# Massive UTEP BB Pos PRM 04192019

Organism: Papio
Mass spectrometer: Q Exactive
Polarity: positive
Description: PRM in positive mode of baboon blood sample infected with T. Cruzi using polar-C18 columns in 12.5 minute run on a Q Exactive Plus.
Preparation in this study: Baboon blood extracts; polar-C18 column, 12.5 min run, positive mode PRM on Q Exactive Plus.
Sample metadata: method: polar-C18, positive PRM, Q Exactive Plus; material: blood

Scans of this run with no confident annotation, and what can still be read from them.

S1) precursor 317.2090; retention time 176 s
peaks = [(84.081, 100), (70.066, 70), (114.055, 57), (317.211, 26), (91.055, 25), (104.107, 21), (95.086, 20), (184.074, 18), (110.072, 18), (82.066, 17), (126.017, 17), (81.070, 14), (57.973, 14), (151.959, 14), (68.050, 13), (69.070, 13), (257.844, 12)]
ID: Best ion formula, uncertain: C15H29N2O5+. This scan alone may not settle the call.
Structure candidates for C15H28N2O5 [M+H]+, most likely first: 0.25 9-[[(5S)-5-amino-5-carboxypentyl]amino]-9-oxononanoic acid, NC(CCCCNC(=O)CCCCCCCC(=O)O)C(=O)O; 0.06 9-[[(1S)-5-amino-1-carboxypentyl]amino]-9-oxononanoic acid, NCCCCC(NC(=O)CCCCCCCC(=O)O)C(=O)O (in silico); 0.69 not listed
Assigned peaks: m/z 68.050 C4H6N+; m/z 69.070 C5H9+; m/z 70.066 C4H8N+; m/z 81.070 C6H9+; m/z 82.066 C5H8N+; m/z 84.081 C5H10N+; m/z 91.055 C7H7+; m/z 95.086 C7H11+; m/z 104.107 C5H14NO+; m/z 114.055 C5H8NO2+; m/z 317.211 C15H29N2O5+ (precursor)

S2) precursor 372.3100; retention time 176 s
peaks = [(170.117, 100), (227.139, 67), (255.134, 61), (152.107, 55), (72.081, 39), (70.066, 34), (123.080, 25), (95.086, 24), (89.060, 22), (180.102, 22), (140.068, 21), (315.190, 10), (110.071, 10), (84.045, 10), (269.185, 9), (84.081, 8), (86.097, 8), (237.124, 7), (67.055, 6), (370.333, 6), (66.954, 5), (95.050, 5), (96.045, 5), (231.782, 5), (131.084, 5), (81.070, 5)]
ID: The ion is C21H42NO4+. This scan alone may not settle the call.
Assigned peaks: m/z 67.055 C5H7+; m/z 70.066 C4H8N+; m/z 72.081 C4H10N+; m/z 81.070 C6H9+; m/z 84.045 C4H6NO+; m/z 84.081 C5H10N+; m/z 86.097 C5H12N+; m/z 95.050 C6H7O+; m/z 95.086 C7H11+; m/z 96.045 C5H6NO+; m/z 123.080 C8H11O+; m/z 152.107 C9H14NO+; m/z 170.117 C9H16NO2+; m/z 180.102 C10H14NO2+ loss of C11H28O2

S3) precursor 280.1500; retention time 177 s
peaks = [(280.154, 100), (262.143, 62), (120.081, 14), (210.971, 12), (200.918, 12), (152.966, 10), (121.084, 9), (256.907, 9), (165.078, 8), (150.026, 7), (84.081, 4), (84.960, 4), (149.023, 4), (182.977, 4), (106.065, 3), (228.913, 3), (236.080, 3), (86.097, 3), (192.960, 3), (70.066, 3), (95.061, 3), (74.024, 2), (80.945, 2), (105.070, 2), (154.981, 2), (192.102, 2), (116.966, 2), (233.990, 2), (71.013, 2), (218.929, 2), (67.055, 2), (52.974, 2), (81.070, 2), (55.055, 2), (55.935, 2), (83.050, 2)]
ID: Likely inorganic or metal-containing ion. This scan alone may not settle the call.

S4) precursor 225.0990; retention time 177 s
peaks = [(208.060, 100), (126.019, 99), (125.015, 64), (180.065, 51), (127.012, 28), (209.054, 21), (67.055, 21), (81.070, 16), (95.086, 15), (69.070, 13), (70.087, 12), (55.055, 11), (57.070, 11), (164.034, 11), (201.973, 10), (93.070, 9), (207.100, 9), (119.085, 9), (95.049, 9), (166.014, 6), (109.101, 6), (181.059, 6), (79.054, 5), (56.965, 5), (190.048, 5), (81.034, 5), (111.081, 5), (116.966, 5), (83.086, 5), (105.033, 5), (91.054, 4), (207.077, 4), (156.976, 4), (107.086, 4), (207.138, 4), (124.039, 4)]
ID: By mass alone: 95.086 C7H11+, 93.070 C7H9+, 81.070 C6H9+, 79.054 C6H7+, 69.070 C5H9+, 67.055 C5H7+, 57.070 C4H9+, 55.055 C4H7+.

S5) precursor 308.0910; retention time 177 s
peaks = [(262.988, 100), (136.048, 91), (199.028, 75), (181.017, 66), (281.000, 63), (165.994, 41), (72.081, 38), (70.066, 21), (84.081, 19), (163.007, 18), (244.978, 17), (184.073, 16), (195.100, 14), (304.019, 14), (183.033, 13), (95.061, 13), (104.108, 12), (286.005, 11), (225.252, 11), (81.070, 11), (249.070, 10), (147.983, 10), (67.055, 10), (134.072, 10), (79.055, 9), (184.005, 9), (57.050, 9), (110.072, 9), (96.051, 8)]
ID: By mass alone: 104.108 C5H14NO+, 95.061 C5H7N2+, 84.081 C5H10N+, 81.070 C6H9+, 79.055 C6H7+, 72.081 C4H10N+, 70.066 C4H8N+, 67.055 C5H7+.

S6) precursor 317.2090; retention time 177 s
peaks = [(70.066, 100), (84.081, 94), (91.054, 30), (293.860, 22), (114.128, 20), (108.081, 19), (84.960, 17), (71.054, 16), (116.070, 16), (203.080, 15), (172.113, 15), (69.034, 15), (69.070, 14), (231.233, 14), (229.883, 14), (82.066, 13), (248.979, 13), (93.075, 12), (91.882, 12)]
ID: Best ion formula, uncertain: C15H29N2O5+. This scan alone may not settle the call.
Structure candidates for C15H28N2O5 [M+H]+, most likely first: 0.25 9-[[(5S)-5-amino-5-carboxypentyl]amino]-9-oxononanoic acid, NC(CCCCNC(=O)CCCCCCCC(=O)O)C(=O)O; 0.06 9-[[(1S)-5-amino-1-carboxypentyl]amino]-9-oxononanoic acid, NCCCCC(NC(=O)CCCCCCCC(=O)O)C(=O)O (in silico); 0.69 not listed
Assigned peaks: m/z 69.034 C4H5O+; m/z 69.070 C5H9+; m/z 70.066 C4H8N+; m/z 82.066 C5H8N+; m/z 84.081 C5H10N+; m/z 91.054 C7H7+; m/z 108.081 C7H10N+; m/z 114.128 C7H16N+; m/z 116.070 C5H10NO2+; m/z 172.113 C12H14N+ loss of C3H15NO5

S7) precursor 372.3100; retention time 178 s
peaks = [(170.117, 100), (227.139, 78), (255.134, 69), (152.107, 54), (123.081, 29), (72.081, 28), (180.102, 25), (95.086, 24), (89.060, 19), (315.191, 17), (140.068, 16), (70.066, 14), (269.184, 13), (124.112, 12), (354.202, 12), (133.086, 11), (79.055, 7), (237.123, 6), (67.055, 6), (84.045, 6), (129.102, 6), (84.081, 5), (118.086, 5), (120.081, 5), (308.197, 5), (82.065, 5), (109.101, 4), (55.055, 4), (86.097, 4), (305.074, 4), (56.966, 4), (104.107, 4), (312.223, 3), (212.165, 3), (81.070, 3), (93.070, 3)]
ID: Best ion formula, uncertain: C21H42NO4+. This scan alone may not settle the call.
Assigned peaks: m/z 55.055 C4H7+; m/z 67.055 C5H7+; m/z 70.066 C4H8N+; m/z 72.081 C4H10N+; m/z 79.055 C6H7+; m/z 82.065 C5H8N+; m/z 84.045 C4H6NO+; m/z 84.081 C5H10N+; m/z 86.097 C5H12N+; m/z 95.086 C7H11+; m/z 109.101 C8H13+; m/z 118.086 C5H12NO2+; m/z 120.081 C8H10N+; m/z 123.081 C8H11O+; m/z 124.112 C8H14N+; m/z 152.107 C9H14NO+; m/z 170.117 C9H16NO2+; m/z 180.102 C10H14NO2+ loss of C11H28O2

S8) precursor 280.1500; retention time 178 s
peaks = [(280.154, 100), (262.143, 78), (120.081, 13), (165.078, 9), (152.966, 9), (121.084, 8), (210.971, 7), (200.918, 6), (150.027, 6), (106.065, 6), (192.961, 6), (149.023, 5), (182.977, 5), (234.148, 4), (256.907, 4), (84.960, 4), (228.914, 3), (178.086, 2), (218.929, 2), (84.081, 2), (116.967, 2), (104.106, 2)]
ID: Likely inorganic or metal-containing ion. This scan alone may not settle the call.

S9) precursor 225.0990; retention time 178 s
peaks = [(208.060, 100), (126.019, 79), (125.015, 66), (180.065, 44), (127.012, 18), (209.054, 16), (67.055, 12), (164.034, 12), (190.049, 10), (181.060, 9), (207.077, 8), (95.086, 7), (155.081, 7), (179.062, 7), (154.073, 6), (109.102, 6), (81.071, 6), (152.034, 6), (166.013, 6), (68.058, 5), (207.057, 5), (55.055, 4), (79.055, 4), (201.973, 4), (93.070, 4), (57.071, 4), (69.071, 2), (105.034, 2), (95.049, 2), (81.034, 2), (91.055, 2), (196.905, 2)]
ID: By mass alone: 126.019 C5H4NO3+, 109.102 C8H13+, 95.086 C7H11+, 81.071 C6H9+, 67.055 C5H7+.

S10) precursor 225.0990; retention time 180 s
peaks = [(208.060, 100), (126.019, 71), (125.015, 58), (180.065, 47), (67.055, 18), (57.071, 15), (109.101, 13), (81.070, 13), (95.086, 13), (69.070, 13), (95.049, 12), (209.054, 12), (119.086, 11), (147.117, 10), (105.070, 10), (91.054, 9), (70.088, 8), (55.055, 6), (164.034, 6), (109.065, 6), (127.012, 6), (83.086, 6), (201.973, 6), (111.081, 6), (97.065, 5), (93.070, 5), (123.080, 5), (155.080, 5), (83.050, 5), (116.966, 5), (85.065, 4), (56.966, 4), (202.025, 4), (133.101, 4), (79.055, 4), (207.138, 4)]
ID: By mass alone: 105.070 C8H9+, 95.086 C7H11+, 91.054 C7H7+, 83.086 C6H11+, 81.070 C6H9+, 69.070 C5H9+, 67.055 C5H7+, 57.071 C4H9+, 55.055 C4H7+.

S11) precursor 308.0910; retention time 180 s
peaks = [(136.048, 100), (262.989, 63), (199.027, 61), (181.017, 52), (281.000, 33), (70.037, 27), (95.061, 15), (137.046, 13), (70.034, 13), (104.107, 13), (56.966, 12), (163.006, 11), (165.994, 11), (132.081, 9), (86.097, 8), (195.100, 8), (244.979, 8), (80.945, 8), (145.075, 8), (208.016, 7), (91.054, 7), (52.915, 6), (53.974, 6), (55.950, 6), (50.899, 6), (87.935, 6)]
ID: By mass alone: 104.107 C5H14NO+, 95.061 C5H7N2+, 91.054 C7H7+, 86.097 C5H12N+.

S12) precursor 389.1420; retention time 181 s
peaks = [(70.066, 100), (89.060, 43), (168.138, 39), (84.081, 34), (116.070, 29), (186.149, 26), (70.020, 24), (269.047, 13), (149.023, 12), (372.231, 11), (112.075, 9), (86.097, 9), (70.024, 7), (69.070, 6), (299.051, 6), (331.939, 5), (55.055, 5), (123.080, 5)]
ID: By mass alone: 116.070 C5H10NO2+, 89.060 C4H9O2+, 86.097 C5H12N+, 84.081 C5H10N+, 70.066 C4H8N+, 69.070 C5H9+, 55.055 C4H7+.

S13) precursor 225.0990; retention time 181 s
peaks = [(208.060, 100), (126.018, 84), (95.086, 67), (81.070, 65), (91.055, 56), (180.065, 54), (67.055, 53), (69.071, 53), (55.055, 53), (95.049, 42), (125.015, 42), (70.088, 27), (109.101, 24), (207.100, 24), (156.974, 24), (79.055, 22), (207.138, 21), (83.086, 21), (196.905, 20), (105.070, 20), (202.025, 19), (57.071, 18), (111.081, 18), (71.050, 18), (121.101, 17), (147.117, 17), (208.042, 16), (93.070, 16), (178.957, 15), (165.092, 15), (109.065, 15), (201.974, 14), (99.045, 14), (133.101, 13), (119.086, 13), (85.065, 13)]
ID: By mass alone: 121.101 C9H13+, 119.086 C9H11+, 109.101 C8H13+, 105.070 C8H9+, 95.086 C7H11+, 93.070 C7H9+, 91.055 C7H7+, 83.086 C6H11+, 81.070 C6H9+, 79.055 C6H7+, 69.071 C5H9+, 67.055 C5H7+, 57.071 C4H9+, 55.055 C4H7+.

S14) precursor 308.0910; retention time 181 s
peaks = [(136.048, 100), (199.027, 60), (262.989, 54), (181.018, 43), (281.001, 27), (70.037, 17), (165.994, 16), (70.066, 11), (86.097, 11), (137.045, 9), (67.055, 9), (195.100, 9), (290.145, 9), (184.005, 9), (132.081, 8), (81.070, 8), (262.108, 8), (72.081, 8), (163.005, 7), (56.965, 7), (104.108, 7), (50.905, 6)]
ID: By mass alone: 104.108 C5H14NO+, 86.097 C5H12N+, 81.070 C6H9+, 72.081 C4H10N+, 70.066 C4H8N+, 67.055 C5H7+.

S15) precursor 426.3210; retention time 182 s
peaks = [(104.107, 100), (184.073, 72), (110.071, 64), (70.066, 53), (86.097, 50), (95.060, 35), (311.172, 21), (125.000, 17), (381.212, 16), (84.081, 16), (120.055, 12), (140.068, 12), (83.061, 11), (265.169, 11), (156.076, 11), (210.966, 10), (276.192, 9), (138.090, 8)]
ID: By mass alone: 104.107 C5H14NO+, 95.060 C5H7N2+, 86.097 C5H12N+, 84.081 C5H10N+, 83.061 C4H7N2+, 70.066 C4H8N+.
